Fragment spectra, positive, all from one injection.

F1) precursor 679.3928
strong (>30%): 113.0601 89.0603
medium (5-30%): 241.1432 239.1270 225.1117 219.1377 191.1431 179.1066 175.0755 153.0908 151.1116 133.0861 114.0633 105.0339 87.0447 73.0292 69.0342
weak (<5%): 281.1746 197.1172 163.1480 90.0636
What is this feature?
Low-mass fragments fit 89.0603 C4H9O2+, 87.0447 C4H7O2+, 73.0292 C3H5O2+. Ranked ion formulas (unconfirmed): C33H59O14+ 0.09. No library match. Observed at 12.1 min.

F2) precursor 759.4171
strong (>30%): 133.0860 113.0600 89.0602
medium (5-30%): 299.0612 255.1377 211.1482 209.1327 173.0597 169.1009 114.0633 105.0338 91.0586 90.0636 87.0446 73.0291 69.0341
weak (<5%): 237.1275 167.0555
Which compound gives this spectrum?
Low-mass fragments fit 89.0602 C4H9O2+, 87.0446 C4H7O2+, 73.0291 C3H5O2+. Ranked ion formulas (unconfirmed): C38H63O15+ 0.15. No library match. Observed at 12.1 min.

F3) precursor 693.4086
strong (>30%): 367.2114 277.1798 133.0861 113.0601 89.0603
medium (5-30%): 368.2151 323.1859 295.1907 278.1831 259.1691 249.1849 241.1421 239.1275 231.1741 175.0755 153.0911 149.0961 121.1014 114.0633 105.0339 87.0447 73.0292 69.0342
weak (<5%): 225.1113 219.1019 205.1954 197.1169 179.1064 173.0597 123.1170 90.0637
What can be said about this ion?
Low-mass fragments fit 89.0603 C4H9O2+, 87.0447 C4H7O2+, 73.0292 C3H5O2+. Ranked ion formulas (unconfirmed): C34H61O14+ 0.16. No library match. Observed at 12.1 min.

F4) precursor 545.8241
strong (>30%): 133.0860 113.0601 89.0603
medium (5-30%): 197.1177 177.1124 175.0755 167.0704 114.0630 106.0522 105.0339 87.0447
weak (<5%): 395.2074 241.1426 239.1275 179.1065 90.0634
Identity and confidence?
Low-mass fragments fit 89.0603 C4H9O2+, 87.0447 C4H7O2+. Formula: undetermined. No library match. Observed at 12.2 min.

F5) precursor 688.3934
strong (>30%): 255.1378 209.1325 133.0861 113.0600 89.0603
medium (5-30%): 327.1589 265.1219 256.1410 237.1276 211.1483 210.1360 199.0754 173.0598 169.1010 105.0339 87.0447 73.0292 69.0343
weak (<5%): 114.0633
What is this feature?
Low-mass fragments fit 89.0603 C4H9O2+, 87.0447 C4H7O2+, 73.0292 C3H5O2+. Ranked ion formulas (unconfirmed): C34H58NO13+ 0.10. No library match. Observed at 12.2 min.

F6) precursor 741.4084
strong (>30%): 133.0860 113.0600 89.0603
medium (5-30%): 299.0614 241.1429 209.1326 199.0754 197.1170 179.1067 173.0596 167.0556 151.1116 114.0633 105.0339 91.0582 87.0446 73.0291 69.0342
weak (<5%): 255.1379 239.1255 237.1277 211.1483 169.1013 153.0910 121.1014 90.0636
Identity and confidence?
Low-mass fragments fit 89.0603 C4H9O2+, 87.0446 C4H7O2+, 73.0291 C3H5O2+. Ranked ion formulas (unconfirmed): C38H61O14+ 0.13. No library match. Observed at 12.3 min.

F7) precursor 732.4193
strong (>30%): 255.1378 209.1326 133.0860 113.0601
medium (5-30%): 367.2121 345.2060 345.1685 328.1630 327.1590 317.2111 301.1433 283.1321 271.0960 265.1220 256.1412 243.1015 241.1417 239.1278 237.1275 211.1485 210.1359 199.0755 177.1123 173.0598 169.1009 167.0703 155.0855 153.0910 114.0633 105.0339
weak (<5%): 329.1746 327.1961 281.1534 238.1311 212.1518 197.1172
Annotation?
Ranked ion formulas (unconfirmed): C36H62NO14+ 0.10. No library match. Observed at 12.3 min.

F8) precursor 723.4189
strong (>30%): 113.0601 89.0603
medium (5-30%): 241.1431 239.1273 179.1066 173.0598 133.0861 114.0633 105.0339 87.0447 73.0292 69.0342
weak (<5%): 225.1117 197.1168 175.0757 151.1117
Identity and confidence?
Low-mass fragments fit 89.0603 C4H9O2+, 87.0447 C4H7O2+, 73.0292 C3H5O2+. Ranked ion formulas (unconfirmed): C35H63O15+ 0.11. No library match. Observed at 12.3 min.

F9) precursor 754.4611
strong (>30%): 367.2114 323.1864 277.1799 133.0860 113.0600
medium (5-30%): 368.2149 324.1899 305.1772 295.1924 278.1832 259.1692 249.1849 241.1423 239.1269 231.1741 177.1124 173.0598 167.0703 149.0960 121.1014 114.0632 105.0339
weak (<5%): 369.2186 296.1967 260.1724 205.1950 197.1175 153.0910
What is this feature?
Ranked ion formulas (unconfirmed): C36H68NO15+ 0.26; C40H69NO10P+ 0.16. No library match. Observed at 12.3 min.

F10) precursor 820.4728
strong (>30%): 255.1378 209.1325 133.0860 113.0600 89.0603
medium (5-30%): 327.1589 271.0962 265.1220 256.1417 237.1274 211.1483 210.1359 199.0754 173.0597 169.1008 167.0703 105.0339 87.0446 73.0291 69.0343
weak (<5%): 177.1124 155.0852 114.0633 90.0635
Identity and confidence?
Low-mass fragments fit 89.0603 C4H9O2+, 87.0446 C4H7O2+, 73.0291 C3H5O2+. Formula: undetermined. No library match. Observed at 12.3 min.

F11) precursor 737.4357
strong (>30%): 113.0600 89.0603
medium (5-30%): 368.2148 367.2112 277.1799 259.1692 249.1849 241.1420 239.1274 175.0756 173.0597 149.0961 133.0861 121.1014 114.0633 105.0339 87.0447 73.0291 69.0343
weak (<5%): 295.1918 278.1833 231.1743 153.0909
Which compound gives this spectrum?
Low-mass fragments fit 89.0603 C4H9O2+, 87.0447 C4H7O2+, 73.0291 C3H5O2+. Ranked ion formulas (unconfirmed): C40H66O10P+ 0.25; C36H65O15+ 0.11. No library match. Observed at 12.4 min.

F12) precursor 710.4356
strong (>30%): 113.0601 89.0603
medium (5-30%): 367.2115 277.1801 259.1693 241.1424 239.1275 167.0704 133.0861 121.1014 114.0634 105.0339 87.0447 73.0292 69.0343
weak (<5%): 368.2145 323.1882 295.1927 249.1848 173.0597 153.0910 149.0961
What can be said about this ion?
Low-mass fragments fit 89.0603 C4H9O2+, 87.0447 C4H7O2+, 73.0292 C3H5O2+. Ranked ion formulas (unconfirmed): C34H64NO14+ 0.08. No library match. Observed at 12.4 min.

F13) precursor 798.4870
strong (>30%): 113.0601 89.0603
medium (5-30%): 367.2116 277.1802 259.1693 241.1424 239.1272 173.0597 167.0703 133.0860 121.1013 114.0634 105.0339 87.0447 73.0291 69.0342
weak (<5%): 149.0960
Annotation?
Low-mass fragments fit 89.0603 C4H9O2+, 87.0447 C4H7O2+, 73.0291 C3H5O2+. Formula: undetermined. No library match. Observed at 12.5 min.

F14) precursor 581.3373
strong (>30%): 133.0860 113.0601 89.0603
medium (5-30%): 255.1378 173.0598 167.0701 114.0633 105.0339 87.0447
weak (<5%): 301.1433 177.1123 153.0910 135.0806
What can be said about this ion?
Ion formula probably C26H54NaO10S+. The call may need more than this one scan. (p = 0.57). Observed at 12.5 min.
Fragment ions: m/z 87.0447 C4H7O2+; m/z 89.0603 C4H9O2+; m/z 105.0339 C7H5O+; m/z 113.0601 C6H9O2+; m/z 135.0806 C9H11O+; m/z 153.0910 C9H13O2+; m/z 177.1123 C8H17O4+
Ranked candidates for C26H54O10S [M+Na]+: CCCCCCCCCCCCCCOCCOCCOCCOCCOCCOCCOS(=O)(=O)O, p=0.35; other, p=0.65

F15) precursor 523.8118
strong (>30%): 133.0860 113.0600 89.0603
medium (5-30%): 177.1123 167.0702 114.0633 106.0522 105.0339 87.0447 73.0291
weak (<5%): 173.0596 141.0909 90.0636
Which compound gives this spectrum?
Low-mass fragments fit 89.0603 C4H9O2+, 87.0447 C4H7O2+, 73.0291 C3H5O2+. Formula: undetermined. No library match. Observed at 12.5 min.

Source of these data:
Sample origin: Theonella swinhoei
MS platform: Q Exactive
Study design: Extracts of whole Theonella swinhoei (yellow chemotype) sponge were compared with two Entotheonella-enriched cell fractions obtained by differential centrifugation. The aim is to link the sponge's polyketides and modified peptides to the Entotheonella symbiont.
Sample: strain: yellow chemotype
Dataset: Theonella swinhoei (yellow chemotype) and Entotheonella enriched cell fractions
